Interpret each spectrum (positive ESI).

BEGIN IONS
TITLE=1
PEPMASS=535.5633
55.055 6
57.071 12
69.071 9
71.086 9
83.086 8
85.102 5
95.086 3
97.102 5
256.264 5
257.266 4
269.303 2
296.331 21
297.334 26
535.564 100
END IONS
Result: Ion C36H72NO+, likely [M+H]+ of C36H71NO; structure open. What was isolated is the M+1 isotope of that ion. CE 30.

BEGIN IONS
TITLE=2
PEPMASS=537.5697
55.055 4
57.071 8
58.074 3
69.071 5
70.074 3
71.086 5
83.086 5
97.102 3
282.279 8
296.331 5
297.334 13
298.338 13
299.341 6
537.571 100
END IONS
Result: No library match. No formula scored well. By mass alone: 97.102 C7H13+, 83.086 C6H11+, 71.086 C5H11+, 69.071 C5H9+, 57.071 C4H9+, 55.055 C4H7+. CE 30.

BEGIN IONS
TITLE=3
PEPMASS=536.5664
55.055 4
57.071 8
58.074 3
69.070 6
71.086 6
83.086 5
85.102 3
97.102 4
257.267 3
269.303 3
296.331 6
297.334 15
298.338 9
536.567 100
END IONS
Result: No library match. No formula scored well. By mass alone: 97.102 C7H13+, 85.102 C6H13+, 83.086 C6H11+, 71.086 C5H11+, 69.070 C5H9+, 57.071 C4H9+, 55.055 C4H7+. CE 30.
